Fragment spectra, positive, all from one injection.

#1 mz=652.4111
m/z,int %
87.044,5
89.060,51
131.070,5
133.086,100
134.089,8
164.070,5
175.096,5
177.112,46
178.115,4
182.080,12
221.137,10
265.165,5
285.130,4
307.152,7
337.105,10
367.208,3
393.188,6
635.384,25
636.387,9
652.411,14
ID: [M+NH4]+ of C28H58O15, probably HO-PEG14-OH, OCCOCCOCCOCCOCCOCCOCCOCCOCCOCCOCCOCCOCCOCCO. Retention 3.4 min.
Possible structures for C28H58O15 [M+NH4]+ (probability): HO-PEG14-OH, OCCOCCOCCOCCOCCOCCOCCOCCOCCOCCOCCOCCOCCOCCO 0.85; something else 0.15
Fragment ions: 87.044 = C4H7O2+; 89.060 = C4H9O2+ from *CCOCCO; 131.070 = C6H11O3+; 133.086 = C6H13O3+ from *CCOCCOCCO; 164.070 = C9H10NO2+; 175.096 = C8H15O4+; 177.112 = C8H17O4+ from *CCOCCOCCOCCO; 182.080 = C9H12NO3+; 221.137 = C10H21O5+ from *CCOCCOCCOCCOCCO; 265.165 = C12H25O6+ from *CCOCCOCCOCCOCCOCCO; 635.384 = C28H59O15+ (NH3 lost); 652.411 = precursor

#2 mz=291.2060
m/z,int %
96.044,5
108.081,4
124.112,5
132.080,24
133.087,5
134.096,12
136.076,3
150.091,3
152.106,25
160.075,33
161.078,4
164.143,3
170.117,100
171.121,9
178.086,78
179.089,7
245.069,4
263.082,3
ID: Best ion formula, uncertain: C17H27N2O2+. This scan alone may not settle the call. Retention 3.5 min.
Fragment ions: 96.044 = C5H6NO+; 124.112 = C8H14N+; 132.080 = C9H10N+; 134.096 = C9H12N+; 152.106 = C9H14NO+; 160.075 = C10H10NO+; 170.117 = C9H16NO2+; 178.086 = C10H12NO2+

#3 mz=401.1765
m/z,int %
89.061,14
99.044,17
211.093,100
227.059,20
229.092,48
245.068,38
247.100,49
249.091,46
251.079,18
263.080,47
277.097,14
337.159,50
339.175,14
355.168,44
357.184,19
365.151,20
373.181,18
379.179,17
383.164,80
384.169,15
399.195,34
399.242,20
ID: Best ion formula, uncertain: C17H30NaO9+. This scan alone may not settle the call. Retention 3.5 min.
Fragment ions: 89.061 = C4H9O2+; 99.044 = C5H7O2+; 211.093 = C9H16NaO4+; 229.092 = C7H17O8+; 245.068 = C10H13O7+; 337.159 = C16H26NaO6+ (CH2O2 + H2O lost); 339.175 = C16H28NaO6+ (CH2O3 lost); 373.181 = C16H30NaO8+ (CO lost); 383.164 = C17H28NaO8+ (H2O lost)

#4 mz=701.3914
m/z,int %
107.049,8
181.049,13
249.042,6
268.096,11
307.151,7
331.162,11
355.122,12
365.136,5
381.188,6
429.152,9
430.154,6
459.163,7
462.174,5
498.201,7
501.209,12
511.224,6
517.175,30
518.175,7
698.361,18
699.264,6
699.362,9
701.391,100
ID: Likely HO-PEG15-OH, OCCOCCOCCOCCOCCOCCOCCOCCOCCOCCOCCOCCOCCOCCOCCO or a close isomer (C30H62O16, [M+Na]+). Another ion of the same compound would help confirm this. Retention 3.6 min.
Fragment ions: 107.049 = C7H7O+; 249.042 = C12H9O6+; 331.162 = C12H27O10+; 459.163 = C15H32NaO14+; 511.224 = C18H39O16+; 517.175 = C17H34NaO16+; 701.391 = precursor

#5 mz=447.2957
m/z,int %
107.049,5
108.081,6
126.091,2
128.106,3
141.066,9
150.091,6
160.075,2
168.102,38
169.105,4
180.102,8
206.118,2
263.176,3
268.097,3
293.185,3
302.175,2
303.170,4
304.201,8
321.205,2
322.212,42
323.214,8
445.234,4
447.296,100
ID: Best ion formula, uncertain: C24H39N4O4+. Retention 3.6 min.
Fragment ions: 107.049 = C7H7O+; 108.081 = C7H10N+; 126.091 = C7H12NO+; 128.106 = C7H14NO+; 141.066 = C6H9N2O2+; 150.091 = C9H12NO+; 160.075 = C10H10NO+; 168.102 = C9H14NO2+; 180.102 = C10H14NO2+; 206.118 = C12H16NO2+; 263.176 = C15H23N2O2+; 293.185 = C16H25N2O3+; 302.175 = C18H24NO3+; 303.170 = C17H23N2O3+; 304.201 = C17H26N3O2+; 321.205 = C19H29O4+; 322.212 = C17H28N3O3+; 447.296 = precursor

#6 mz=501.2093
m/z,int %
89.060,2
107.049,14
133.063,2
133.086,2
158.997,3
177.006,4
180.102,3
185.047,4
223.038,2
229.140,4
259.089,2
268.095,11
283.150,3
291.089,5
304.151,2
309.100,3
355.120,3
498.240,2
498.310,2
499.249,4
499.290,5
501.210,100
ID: Likely formula C25H34O9 ([M+Na]+, ion C25H34NaO9+). This scan alone may not settle the call. Retention 3.6 min.
Possible structures for C25H34O9 [M+Na]+ (probability): OCC1OC(OC(CCc2ccc(O)cc2)CC(O)CCc2ccc(O)cc2)C(O)C(O)C1O 0.41; something else 0.59
Fragment ions: 89.060 = C4H9O2+; 107.049 = C7H7O+; 133.086 = C6H13O3+; 185.047 = C8H9O5+; 229.140 = C10H22NaO4+; 291.089 = C15H15O6+; 309.100 = C15H17O7+; 501.210 = precursor

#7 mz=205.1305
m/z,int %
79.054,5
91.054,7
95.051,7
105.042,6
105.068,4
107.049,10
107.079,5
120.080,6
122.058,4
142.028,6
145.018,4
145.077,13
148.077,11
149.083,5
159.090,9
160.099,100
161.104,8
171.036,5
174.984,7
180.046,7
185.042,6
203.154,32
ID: Likely formula C10H18N2O ([M+Na]+, ion C10H18N2NaO+). Another ion of the same compound would help confirm this. Retention 3.6 min.
Fragment ions: 79.054 = C6H7+; 91.054 = C7H7+; 95.051 = C6H7O+; 105.042 = C4H6N2Na+; 107.049 = C7H7O+ (C3H11N2Na lost); 120.080 = C8H10N+ (C2H8NNaO lost); 159.090 = C8H12N2Na+ (C2H6O lost)

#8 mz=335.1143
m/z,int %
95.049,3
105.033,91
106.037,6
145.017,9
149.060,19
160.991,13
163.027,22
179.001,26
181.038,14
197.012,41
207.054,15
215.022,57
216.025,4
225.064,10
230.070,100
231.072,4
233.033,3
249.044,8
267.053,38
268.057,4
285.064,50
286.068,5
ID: Likely metal adduct ion. Retention 3.7 min.

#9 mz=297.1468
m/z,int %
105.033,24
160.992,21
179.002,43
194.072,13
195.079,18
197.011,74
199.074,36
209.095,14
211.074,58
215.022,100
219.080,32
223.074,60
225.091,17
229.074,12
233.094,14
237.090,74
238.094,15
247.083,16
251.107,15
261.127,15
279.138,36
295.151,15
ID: Likely formula C19H20O3 ([M+H]+, ion C19H21O3+). Retention 3.7 min.
Possible structures (probability): acerogenin E, O=C1CCCCc2ccc(O)c(c2)-c2cc(ccc2O)CC1 as [M+H]+ 0.09; Oc1ccc2cc1-c1cc(ccc1O)CCC(O)CC(O)CC2 as [M+H-H2O]+ 0.04; something else 0.87
Fragment ions: 105.033 = C7H5O+; 195.079 = C14H11O+; 199.074 = C13H11O2+ (C6H10O lost); 209.095 = C15H13O+ (C4H8O2 lost); 211.074 = C14H11O2+ (C5H10O lost); 219.080 = C16H11O+ (C3H10O2 lost); 223.074 = C15H11O2+ (C4H10O lost); 225.091 = C15H13O2+ (C4H8O lost); 233.094 = C17H13O+ (C2H8O2 lost); 237.090 = C16H13O2+ (C3H8O lost); 251.107 = C17H15O2+ (C2H6O lost); 261.127 = C19H17O+ (2 H2O lost); 279.138 = C19H19O2+ (H2O lost)

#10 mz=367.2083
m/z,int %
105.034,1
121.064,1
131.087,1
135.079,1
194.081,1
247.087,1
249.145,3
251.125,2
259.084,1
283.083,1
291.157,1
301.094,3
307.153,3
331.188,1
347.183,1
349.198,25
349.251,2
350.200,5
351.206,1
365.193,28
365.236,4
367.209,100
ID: Best ion formula, uncertain: C18H32NaO6+. This scan alone may not settle the call. Retention 3.8 min.

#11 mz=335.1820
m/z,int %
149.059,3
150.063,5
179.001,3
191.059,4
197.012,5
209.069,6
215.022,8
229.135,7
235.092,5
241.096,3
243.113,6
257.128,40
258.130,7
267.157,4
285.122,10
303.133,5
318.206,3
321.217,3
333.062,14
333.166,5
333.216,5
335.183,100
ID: Likely calcium adduct ion: CaC13H31N2O5+. Retention 3.8 min.

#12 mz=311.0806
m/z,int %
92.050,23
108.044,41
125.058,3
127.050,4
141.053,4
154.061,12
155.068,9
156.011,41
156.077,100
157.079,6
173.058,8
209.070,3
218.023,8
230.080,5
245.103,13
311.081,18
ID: [M+H]+ of C12H14N4O4S, probably Sulfadimethoxine, COc1cc(NS(=O)(=O)c2ccc(N)cc2)nc(OC)n1. Class: Benzene and substituted derivatives. Retention 3.8 min.
Possible structures for C12H14N4O4S [M+H]+ (probability): Sulfadimethoxine, COc1cc(NS(=O)(=O)c2ccc(N)cc2)nc(OC)n1 0.79; sulphamoprine, COc1cc(OC)nc(NS(=O)(=O)c2ccc(N)cc2)n1 0.09; Sulfadoxine, COc1ncnc(NS(=O)(=O)c2ccc(N)cc2)c1OC 0.05; something else 0.07
Fragment ions: 92.050 = C6H6N+ from *c1ccc(N)cc1; 108.044 = C6H6NO+; 154.061 = C6H8N3O2+ from *Nc1cc(OC)nc(OC)n1; 156.011 = C6H6NO2S+ from *S(=O)(=O)c1ccc(N)cc1; 156.077 = C6H10N3O2+ from *Nc1cc(OC)nc(OC)n1; 218.023 = C6H8N3O4S+ from *S(=O)(=O)Nc1cc(OC)nc(OC)n1; 245.103 = C12H13N4O2+ (H2O2S lost); 311.081 = precursor

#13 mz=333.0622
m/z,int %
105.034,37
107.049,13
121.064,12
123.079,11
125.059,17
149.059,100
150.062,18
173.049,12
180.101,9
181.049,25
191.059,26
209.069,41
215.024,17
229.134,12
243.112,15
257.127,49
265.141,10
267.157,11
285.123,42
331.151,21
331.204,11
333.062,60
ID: Tentatively Sulfadimethoxine, COc1cc(NS(=O)(=O)c2ccc(N)cc2)nc(OC)n1 or a related isomer (C12H14N4O4S, [M+Na]+). This scan alone may not settle the call. Retention 3.9 min.
Possible structures for C12H14N4O4S [M+Na]+ (probability): Sulfadimethoxine, COc1cc(NS(=O)(=O)c2ccc(N)cc2)nc(OC)n1 0.23; something else 0.77
Fragment ions: 105.034 = C7H5O+; 173.049 = C5H9N4OS+; 180.101 = C10H14NO2+; 333.062 = precursor

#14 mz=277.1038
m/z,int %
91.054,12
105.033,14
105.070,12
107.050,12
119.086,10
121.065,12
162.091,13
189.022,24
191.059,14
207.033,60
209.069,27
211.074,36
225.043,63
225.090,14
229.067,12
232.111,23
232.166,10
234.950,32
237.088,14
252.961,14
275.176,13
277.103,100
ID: Likely inorganic or metal-containing ion. This scan alone may not settle the call. Retention 3.9 min.

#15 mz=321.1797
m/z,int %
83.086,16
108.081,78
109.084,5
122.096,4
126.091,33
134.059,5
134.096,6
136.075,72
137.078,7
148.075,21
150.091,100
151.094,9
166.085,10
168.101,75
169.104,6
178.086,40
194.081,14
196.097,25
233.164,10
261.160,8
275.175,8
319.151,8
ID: Likely formula C17H24N2O4 ([M+H]+, ion C17H25N2O4+). This scan alone may not settle the call. Retention 3.9 min.
Fragment ions: 83.086 = C6H11+; 108.081 = C7H10N+; 126.091 = C7H12NO+; 134.059 = C8H8NO+; 134.096 = C9H12N+; 136.075 = C8H10NO+; 148.075 = C9H10NO+; 150.091 = C9H12NO+; 166.085 = C9H12NO2+; 168.101 = C9H14NO2+; 178.086 = C10H12NO2+; 194.081 = C10H12NO3+; 196.097 = C10H14NO3+; 233.164 = C14H21N2O+ (C3H4O3 lost); 261.160 = C15H21N2O2+ (C2H4O2 lost); 275.175 = C16H23N2O2+ (CH2O2 lost)

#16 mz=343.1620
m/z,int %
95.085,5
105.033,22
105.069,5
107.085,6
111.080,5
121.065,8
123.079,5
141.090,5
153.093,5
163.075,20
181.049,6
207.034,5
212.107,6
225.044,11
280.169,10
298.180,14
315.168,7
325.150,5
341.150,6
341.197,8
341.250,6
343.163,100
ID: Best ion formula, uncertain: C19H23N2O4+. This scan alone may not settle the call. Retention 3.9 min.
Fragment ions: 95.085 = C7H11+; 105.033 = C7H5O+; 105.069 = C8H9+; 107.085 = C8H11+; 111.080 = C7H11O+; 121.065 = C8H9O+; 123.079 = C8H11O+; 141.090 = C8H13O2+; 153.093 = C9H13O2+; 163.075 = C10H11O2+; 181.049 = C9H9O4+; 212.107 = C14H14NO+; 315.168 = C18H23N2O3+ (CO lost); 343.163 = precursor

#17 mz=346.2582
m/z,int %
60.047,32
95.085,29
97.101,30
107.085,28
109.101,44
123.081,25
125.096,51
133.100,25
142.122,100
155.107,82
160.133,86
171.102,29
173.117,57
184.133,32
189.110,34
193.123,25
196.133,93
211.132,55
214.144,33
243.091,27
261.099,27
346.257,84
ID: Likely formula C18H35NO5 ([M+H]+, ion C18H36NO5+). Retention 4.0 min.
Fragment ions: 95.085 = C7H11+; 97.101 = C7H13+; 107.085 = C8H11+; 109.101 = C8H13+; 123.081 = C8H11O+; 125.096 = C8H13O+; 133.100 = C10H13+; 142.122 = C8H16NO+; 155.107 = C9H15O2+; 160.133 = C8H18NO2+; 171.102 = C9H15O3+; 173.117 = C9H17O3+; 184.133 = C10H18NO2+; 189.110 = C9H17O4+; 214.144 = C11H20NO3+; 346.257 = precursor

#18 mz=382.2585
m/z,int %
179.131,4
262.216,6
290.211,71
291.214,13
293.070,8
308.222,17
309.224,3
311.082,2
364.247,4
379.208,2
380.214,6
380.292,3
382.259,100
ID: Likely formula C21H35NO5 ([M+H]+, ion C21H36NO5+). Retention 4.0 min.
Fragment ions: 262.216 = C17H28NO+; 290.211 = C18H28NO2+ (C3H8O3 lost); 308.222 = C18H30NO3+ (C3H6O2 lost); 364.247 = C21H34NO4+ (H2O lost); 382.259 = precursor

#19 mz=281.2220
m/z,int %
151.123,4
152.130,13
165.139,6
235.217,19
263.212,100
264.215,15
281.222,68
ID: Best ion formula, uncertain: C16H29N2O2+. Retention 4.1 min.
Fragment ions: 165.139 = C10H17N2+; 235.217 = C15H27N2+ (CH2O2 lost); 263.212 = C16H27N2O+ (H2O lost); 281.222 = precursor

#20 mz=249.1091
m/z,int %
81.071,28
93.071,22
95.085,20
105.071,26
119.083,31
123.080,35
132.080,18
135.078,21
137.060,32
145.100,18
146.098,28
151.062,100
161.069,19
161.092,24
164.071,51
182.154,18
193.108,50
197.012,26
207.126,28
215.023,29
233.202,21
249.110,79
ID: The ion is C12H18NaO4+. Another ion of the same compound would help confirm this. Retention 4.1 min.

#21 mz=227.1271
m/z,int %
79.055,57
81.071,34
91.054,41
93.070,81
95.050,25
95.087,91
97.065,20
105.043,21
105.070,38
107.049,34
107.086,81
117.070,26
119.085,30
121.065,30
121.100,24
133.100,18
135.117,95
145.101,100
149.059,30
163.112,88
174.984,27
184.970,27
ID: Likely formula C12H18O4 ([M+H]+, ion C12H19O4+). This scan alone may not settle the call. Retention 4.1 min.
Fragment ions: 79.055 = C6H7+; 81.071 = C6H9+; 91.054 = C7H7+; 93.070 = C7H9+; 95.050 = C6H7O+; 95.087 = C7H11+; 97.065 = C6H9O+; 105.070 = C8H9+; 107.049 = C7H7O+; 107.086 = C8H11+; 117.070 = C9H9+; 119.085 = C9H11+; 121.065 = C8H9O+; 121.100 = C9H13+; 133.100 = C10H13+ (C2H6O4 lost); 135.117 = C10H15+ (C2H4O4 lost); 145.101 = C11H13+ (CH6O4 lost); 149.059 = C9H9O2+ (C3H10O2 lost); 163.112 = C11H15O+ (CH2O2 + H2O lost)

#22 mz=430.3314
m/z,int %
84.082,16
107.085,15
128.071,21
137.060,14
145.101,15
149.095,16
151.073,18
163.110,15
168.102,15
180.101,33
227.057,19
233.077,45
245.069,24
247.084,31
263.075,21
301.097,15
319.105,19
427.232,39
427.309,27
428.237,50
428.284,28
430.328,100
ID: The ion is C27H44NO3+. This scan alone may not settle the call. Retention 4.2 min.

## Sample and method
Organism or sample type: Homo sapiens
Mass spectrometer: impact
Material: Stool
Method: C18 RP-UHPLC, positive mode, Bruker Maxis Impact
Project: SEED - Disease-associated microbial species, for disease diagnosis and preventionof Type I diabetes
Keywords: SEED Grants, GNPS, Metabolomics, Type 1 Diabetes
